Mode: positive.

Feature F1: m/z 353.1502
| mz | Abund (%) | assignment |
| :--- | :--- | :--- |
| 115.0094 | 19 |  |
| 133.0166 | 14 |  |
| 173.0469 | 47 |  |
| 191.0576 | 57 |  |
| 209.0739 | 23 |  |
| 219.0553 | 100 |  |
| 220.0573 | 18 |  |
| 237.0661 | 88 | C14H9N2O2+ |
| 252.9651 | 13 |  |
| 259.9660 | 16 |  |
| 307.1419 | 93 | C19H19N2O2+ (CH2O2 lost) |
| 308.1503 | 14 |  |
| 319.9073 | 16 |  |
| 353.1500 | 15 | C20H21N2O4+ precursor |
Annotation: Best ion formula, uncertain: C20H21N2O4+. RT = 0.8 min

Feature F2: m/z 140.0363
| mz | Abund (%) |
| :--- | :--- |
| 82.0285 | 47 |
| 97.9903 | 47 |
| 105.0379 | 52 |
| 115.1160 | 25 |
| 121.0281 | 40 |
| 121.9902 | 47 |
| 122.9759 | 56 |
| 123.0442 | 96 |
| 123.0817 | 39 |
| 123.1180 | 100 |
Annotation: Losses from the precursor: C3H6 to 97.9903. RT = 3.0 min

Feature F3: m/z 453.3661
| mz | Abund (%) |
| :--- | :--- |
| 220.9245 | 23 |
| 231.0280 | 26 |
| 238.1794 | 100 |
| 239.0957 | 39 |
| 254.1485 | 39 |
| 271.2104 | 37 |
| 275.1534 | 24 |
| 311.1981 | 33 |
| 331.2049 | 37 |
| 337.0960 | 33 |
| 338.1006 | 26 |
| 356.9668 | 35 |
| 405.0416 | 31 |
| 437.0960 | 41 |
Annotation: Composition C24H50N2NaO4+; not identified further. Another ion of the same compound would help confirm this. Some main peaks are unassigned, so the spectrum may be mixed. RT = 4.7 min

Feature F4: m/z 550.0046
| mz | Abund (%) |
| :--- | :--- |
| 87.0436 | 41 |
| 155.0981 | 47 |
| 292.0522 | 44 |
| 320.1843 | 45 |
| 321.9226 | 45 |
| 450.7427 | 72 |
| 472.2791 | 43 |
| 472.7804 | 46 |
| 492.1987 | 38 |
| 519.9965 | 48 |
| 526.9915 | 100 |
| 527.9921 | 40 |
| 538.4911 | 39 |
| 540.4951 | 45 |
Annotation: Losses from the precursor: CH2O to 519.9965. Fragments with one fitting formula: 87.0436 C4H7O2+. RT = 2.9 min

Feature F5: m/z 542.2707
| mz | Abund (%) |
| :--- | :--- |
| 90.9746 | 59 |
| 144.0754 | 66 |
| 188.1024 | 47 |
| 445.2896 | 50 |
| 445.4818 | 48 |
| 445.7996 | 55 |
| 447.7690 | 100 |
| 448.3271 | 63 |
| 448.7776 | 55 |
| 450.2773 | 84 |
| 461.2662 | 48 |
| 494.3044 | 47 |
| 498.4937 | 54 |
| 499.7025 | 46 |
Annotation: Best ion formula, uncertain: C25H40N3O10+. This spectrum alone may not be enough to confirm it. Some main peaks are unassigned, so the spectrum may be mixed. RT = 3.2 min

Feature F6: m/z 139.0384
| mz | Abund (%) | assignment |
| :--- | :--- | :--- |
| 94.8783 | 7 |  |
| 97.9940 | 7 |  |
| 98.9548 | 5 |  |
| 116.9640 | 6 |  |
| 117.0264 | 6 |  |
| 117.0694 | 7 |  |
| 119.1348 | 7 |  |
| 120.0196 | 6 |  |
| 120.9840 | 7 |  |
| 121.0282 | 73 | C7H5O2+ (H2O lost) |
| 122.0306 | 22 |  |
| 125.9655 | 6 |  |
| 132.9155 | 6 |  |
| 139.0393 | 100 | C7H7O3+ precursor |
Annotation: Best ion formula, uncertain: C7H7O3+. RT = 3.1 min.
Possible structures for C7H6O3 [M+H]+ (probability): Salicylic acid, O=C(O)c1ccccc1O (0.30) | none of these (0.70)

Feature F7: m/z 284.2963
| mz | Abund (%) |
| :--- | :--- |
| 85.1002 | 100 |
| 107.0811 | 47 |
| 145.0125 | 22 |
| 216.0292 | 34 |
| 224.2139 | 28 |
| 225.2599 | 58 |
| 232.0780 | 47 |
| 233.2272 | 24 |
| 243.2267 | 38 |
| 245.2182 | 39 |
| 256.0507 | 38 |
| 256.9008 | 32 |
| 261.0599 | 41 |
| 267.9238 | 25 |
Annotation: Best ion formula, uncertain: C18H38NO+. A better scan would help confirm this. Some main peaks are unassigned, so the spectrum may be mixed. RT = 3.3 min

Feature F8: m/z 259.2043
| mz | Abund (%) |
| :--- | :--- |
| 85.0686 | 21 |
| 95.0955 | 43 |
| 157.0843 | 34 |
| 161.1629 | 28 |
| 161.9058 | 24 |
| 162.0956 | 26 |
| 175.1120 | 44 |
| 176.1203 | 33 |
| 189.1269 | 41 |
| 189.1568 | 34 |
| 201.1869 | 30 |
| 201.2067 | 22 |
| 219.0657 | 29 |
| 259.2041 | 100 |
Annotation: Composition C18H27O+; not identified further. A better scan would help confirm this. Some main peaks are unassigned, so the spectrum may be mixed. RT = 1.2 min

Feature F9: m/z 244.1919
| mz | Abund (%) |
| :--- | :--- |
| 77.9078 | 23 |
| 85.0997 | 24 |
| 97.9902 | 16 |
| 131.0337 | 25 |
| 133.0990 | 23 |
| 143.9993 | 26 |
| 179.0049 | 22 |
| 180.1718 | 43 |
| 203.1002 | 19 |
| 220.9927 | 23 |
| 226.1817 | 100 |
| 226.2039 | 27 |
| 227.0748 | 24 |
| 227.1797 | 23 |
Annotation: Best ion formula, uncertain: C13H26NO3+. A better scan would help confirm this. Some main peaks are unassigned, so the spectrum may be mixed. RT = 4.2 min

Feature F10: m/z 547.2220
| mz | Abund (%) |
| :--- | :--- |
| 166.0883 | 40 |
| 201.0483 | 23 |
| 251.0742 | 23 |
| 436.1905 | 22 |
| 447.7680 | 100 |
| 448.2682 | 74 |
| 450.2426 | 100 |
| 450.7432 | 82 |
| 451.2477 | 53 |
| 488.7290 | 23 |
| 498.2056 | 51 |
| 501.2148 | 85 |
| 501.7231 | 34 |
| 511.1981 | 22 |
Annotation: Losses from the precursor: 2 H2O to 511.1981, CH2O2 to 501.2148. RT = 3.2 min

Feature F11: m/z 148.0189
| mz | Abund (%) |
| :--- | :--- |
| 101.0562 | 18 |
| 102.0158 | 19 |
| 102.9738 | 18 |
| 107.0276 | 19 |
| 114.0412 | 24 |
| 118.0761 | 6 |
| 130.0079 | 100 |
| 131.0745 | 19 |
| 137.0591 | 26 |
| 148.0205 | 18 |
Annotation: Losses from the precursor: H2O to 130.0079. Ranked ion formulas (unconfirmed): C3H6N3O2S+, score 0.15. RT = 3.2 min

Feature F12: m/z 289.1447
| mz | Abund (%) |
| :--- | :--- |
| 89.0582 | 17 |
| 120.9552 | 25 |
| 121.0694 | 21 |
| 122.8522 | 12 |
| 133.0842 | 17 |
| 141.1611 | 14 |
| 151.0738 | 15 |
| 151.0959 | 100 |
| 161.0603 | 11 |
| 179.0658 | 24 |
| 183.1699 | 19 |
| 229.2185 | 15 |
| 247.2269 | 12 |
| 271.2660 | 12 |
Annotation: Ranked ion formulas (unconfirmed): C17H21O4+, score 0.62. The first would be C17H20O4 as [M+H]+. Assuming C17H21O4+: fragment formulas: 161.0603 C10H9O2+, 151.0959 C6H15O4+, 151.0738 C9H11O2+. RT = 5.1 min

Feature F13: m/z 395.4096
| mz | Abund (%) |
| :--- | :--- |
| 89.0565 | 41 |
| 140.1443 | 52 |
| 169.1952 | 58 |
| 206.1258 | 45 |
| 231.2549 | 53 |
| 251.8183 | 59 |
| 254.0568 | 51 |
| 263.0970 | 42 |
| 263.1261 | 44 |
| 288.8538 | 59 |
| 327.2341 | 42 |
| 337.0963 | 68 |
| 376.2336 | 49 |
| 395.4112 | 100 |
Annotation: Fragments with one fitting formula: 169.1952 C12H25+, 140.1443 C9H18N+. RT = 3.9 min

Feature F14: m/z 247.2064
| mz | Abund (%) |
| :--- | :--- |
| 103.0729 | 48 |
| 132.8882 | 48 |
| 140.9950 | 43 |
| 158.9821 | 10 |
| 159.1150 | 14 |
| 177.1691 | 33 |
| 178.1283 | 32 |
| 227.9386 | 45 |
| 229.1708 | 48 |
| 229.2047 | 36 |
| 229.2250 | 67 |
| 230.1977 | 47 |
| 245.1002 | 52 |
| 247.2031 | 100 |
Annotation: Best ion formula, uncertain: C17H27O+. A better scan would help confirm this. Some main peaks are unassigned, so the spectrum may be mixed. RT = 1.6 min

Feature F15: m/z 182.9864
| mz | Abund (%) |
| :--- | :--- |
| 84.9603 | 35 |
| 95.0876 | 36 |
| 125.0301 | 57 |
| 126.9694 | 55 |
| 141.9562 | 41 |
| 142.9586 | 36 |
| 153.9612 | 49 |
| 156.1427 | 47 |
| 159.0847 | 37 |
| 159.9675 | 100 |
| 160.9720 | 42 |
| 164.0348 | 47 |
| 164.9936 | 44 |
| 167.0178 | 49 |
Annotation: Reads as inorganic or metal-containing ion. A better scan would help confirm this. RT = 2.8 min

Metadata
Study organism: Homo sapiens
Acquired on: maXis
Method: UPLC-Q-TOF maXis positive mode
Material: personal beauty product
Data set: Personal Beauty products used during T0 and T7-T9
